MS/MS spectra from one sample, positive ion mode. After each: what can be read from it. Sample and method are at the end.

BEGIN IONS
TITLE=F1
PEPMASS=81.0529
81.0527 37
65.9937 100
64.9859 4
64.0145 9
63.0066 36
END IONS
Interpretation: Tentative composition C5H6N+. The selected precursor is its M+1 isotope peak. Retention 1077 s.

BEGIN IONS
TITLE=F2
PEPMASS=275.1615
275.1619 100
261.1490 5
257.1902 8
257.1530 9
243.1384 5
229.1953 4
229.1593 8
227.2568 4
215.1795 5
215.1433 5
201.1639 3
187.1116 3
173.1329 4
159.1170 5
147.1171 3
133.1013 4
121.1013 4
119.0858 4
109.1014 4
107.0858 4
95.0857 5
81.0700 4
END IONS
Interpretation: Likely formula C15H24O3 ([M+Na]+, ion C15H24NaO3+). This ion alone may not settle the call. Estimated probability 0.87. Retention 1083 s.
Fragment ions: 81.0700 C6H9+ (loss of C9H15NaO3); 95.0857 C7H11+ (loss of C8H13NaO3); 107.0858 C8H11+ (loss of C7H13NaO3); 109.1014 C8H13+ (loss of C7H11NaO3); 119.0858 C9H11+ (loss of C6H13NaO3); 121.1013 C9H13+ (loss of C6H11NaO3); 133.1013 C10H13+ (loss of C5H11NaO3); 147.1171 C11H15+ (loss of C4H9NaO3); 159.1170 C12H15+ (loss of C3H9NaO3); 173.1329 C13H17+ (loss of C2H7NaO3); 187.1116 C13H15O+ (loss of C2H9NaO2); 201.1639 C15H21+ (loss of H3NaO3); 215.1433 C15H19O+ (loss of H5NaO2); 275.1619 C15H24NaO3+ (precursor)

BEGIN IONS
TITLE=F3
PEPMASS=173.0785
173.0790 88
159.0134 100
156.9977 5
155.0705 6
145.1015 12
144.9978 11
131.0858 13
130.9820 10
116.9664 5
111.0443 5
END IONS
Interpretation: Tentative composition C6H14NaO4+. This ion alone may not settle the call. Retention 1096 s.

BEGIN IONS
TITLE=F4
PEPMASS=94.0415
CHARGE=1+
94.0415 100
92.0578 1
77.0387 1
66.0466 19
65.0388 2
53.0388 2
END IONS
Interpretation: Neutral losses: CO to 66.0466. Low-mass fragments fit 65.0388 C5H5+, 53.0388 C4H5+. Retention 1089 s.

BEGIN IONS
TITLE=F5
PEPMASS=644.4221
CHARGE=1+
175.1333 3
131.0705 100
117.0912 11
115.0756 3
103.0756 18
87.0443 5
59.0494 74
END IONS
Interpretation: Likely formula C30H58O13 ([M+NH4]+, ion C30H62NO13+). Estimated probability 0.89. Retention 1098 s.
Fragment ions: 59.0494 C3H7O+; 87.0443 C4H7O2+; 103.0756 C5H11O2+; 117.0912 C6H13O2+; 131.0705 C6H11O3+

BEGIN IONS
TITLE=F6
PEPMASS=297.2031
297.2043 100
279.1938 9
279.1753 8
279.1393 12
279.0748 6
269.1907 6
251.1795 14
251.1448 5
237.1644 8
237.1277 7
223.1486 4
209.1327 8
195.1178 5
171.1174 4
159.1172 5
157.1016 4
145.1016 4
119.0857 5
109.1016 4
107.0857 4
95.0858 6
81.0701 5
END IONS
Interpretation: Neutral losses: H2O to 279.1938. Low-mass fragments fit 95.0858 C7H11+, 81.0701 C6H9+. Retention 1098 s.

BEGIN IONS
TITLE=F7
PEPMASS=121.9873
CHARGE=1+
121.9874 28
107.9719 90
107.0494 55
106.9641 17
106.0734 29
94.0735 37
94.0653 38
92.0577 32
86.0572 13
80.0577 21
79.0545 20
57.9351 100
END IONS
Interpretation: Likely inorganic or metal-containing ion. This scan alone may not settle the call. Estimated probability 0.78. Retention 1092 s.

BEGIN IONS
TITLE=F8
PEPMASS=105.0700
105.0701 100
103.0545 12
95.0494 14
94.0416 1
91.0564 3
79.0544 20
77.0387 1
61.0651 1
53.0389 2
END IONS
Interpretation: Ion formula C8H9+; adduct and structure open. Retention 1097 s.

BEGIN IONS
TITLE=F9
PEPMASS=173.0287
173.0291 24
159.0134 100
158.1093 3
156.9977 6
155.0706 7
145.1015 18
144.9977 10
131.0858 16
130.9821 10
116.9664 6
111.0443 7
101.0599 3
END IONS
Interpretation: Neutral losses: C2H4 to 144.9977. Low-mass fragments fit 111.0443 C6H7O2+. Retention 1081 s.

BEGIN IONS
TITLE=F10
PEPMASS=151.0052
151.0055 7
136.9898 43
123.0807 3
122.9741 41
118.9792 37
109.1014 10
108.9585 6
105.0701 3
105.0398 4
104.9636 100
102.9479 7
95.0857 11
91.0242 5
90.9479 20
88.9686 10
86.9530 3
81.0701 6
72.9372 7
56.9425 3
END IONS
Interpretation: Likely inorganic or metal-containing ion. Estimated probability 0.80. Retention 1097 s.

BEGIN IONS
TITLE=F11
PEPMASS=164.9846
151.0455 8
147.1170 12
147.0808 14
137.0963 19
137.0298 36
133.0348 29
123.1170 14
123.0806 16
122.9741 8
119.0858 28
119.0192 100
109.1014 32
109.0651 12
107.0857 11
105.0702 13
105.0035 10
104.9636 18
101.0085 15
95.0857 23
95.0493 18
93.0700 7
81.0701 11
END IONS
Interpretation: Neutral losses: C2H4O2 to 104.9636. Retention 1098 s.

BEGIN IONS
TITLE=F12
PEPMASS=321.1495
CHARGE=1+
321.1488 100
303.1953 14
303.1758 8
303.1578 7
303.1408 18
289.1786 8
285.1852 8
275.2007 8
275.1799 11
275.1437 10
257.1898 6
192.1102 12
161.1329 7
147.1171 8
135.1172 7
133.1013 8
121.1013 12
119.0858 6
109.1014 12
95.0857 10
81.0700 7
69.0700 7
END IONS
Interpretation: Tentative composition C21H21O3+. This scan alone may not settle the call. Estimated probability 0.56. Retention 1093 s.
Fragment ions: 69.0700 C5H9+; 81.0700 C6H9+; 95.0857 C7H11+; 109.1014 C8H13+; 119.0858 C9H11+; 121.1013 C9H13+; 133.1013 C10H13+ (loss of C11H8O3); 135.1172 C10H15+ (loss of C11H6O3); 147.1171 C11H15+ (loss of C10H6O3); 275.1437 C20H19O+ (loss of CH2O2); 321.1488 C21H21O3+ (precursor)

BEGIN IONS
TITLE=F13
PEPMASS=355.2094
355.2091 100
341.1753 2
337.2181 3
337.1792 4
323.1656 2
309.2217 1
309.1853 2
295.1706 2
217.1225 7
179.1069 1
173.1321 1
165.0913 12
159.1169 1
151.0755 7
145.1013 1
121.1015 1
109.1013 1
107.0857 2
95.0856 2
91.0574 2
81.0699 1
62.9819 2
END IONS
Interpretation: Low-mass fragments fit 173.1321 C13H17+, 159.1169 C12H15+, 145.1013 C11H13+, 121.1015 C9H13+, 109.1013 C8H13+, 107.0857 C8H11+, 95.0856 C7H11+, 81.0699 C6H9+. Retention 1093 s.

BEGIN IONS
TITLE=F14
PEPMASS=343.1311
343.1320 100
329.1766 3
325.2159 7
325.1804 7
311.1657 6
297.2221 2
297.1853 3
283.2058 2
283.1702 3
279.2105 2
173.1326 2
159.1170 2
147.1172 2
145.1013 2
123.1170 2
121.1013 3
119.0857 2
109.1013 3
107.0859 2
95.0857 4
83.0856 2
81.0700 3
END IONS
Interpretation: Low-mass fragments fit 173.1326 C13H17+, 159.1170 C12H15+, 147.1172 C11H15+, 145.1013 C11H13+, 123.1170 C9H15+, 121.1013 C9H13+, 119.0857 C9H11+, 109.1013 C8H13+, 107.0859 C8H11+, 95.0857 C7H11+, 83.0856 C6H11+, 81.0700 C6H9+. Retention 1093 s.

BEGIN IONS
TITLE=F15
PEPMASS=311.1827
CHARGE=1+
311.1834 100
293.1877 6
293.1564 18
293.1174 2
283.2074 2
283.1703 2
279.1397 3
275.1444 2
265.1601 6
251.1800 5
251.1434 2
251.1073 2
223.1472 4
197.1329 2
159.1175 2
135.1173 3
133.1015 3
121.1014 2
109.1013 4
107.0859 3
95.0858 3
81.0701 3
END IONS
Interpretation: Low-mass fragments fit 159.1175 C12H15+, 135.1173 C10H15+, 133.1015 C10H13+, 121.1014 C9H13+, 109.1013 C8H13+, 107.0859 C8H11+, 95.0858 C7H11+, 81.0701 C6H9+. Retention 1089 s.

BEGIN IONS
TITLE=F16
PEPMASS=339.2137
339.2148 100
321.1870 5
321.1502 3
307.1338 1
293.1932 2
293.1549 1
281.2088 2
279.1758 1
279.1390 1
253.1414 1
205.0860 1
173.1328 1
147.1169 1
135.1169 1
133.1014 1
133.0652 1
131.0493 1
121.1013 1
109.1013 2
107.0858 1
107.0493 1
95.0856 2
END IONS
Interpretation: Low-mass fragments fit 173.1328 C13H17+, 147.1169 C11H15+, 135.1169 C10H15+, 133.1014 C10H13+, 121.1013 C9H13+, 109.1013 C8H13+, 107.0858 C8H11+, 107.0493 C7H7O+, 95.0856 C7H11+. Retention 1083 s.

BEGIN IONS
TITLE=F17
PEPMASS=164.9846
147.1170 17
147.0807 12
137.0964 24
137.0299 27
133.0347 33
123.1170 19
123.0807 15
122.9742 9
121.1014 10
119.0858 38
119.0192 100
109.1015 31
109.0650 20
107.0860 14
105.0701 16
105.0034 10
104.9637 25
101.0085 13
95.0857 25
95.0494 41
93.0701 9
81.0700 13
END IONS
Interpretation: Neutral losses: C2H4O2 to 104.9637. Retention 1087 s.

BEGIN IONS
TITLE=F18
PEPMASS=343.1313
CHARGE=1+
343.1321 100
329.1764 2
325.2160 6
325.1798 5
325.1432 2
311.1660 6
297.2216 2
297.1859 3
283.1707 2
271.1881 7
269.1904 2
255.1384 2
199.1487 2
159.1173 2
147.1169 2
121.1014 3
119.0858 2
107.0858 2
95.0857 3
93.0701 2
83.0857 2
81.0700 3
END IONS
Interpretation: Low-mass fragments fit 159.1173 C12H15+, 147.1169 C11H15+, 121.1014 C9H13+, 119.0858 C9H11+, 107.0858 C8H11+, 95.0857 C7H11+, 93.0701 C7H9+, 83.0857 C6H11+, 81.0700 C6H9+. Retention 1082 s.

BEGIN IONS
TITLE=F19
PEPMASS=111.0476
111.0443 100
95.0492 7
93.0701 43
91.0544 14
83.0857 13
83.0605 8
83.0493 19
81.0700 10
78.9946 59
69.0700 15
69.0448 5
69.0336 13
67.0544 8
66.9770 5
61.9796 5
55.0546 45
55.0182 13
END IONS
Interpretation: No annotation. Retention 1083 s.

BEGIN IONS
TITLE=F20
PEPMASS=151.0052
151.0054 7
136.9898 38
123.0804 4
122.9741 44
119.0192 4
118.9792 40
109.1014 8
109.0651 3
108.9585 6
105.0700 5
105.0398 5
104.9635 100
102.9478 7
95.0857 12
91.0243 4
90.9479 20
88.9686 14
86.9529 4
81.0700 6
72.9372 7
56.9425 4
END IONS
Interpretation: Likely inorganic or metal-containing ion. Estimated probability 0.80. Retention 1076 s.

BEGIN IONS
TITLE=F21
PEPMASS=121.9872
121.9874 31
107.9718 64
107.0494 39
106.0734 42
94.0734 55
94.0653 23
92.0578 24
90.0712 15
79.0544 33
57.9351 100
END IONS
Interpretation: Likely inorganic or metal-containing ion. This scan alone may not settle the call. Estimated probability 0.78. Retention 1081 s.

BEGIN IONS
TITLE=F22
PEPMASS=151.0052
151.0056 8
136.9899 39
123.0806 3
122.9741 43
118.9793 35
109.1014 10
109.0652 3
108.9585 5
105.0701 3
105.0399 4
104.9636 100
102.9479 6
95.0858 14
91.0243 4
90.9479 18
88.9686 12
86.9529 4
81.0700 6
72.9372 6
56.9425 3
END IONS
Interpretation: Likely inorganic or metal-containing ion. Estimated probability 0.80. Retention 1086 s.

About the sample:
Instrument: Q Exactive HF
Study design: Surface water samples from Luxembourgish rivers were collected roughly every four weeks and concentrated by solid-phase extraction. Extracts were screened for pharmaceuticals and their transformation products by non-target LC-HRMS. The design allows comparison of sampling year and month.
This injection: method: LC-HRMS Q Exactive HF, positive mode; material: river surface water; extract: solid-phase extraction (HLB disk), acetonitrile/water 10:90; setting: river, Luxembourg monitoring
Data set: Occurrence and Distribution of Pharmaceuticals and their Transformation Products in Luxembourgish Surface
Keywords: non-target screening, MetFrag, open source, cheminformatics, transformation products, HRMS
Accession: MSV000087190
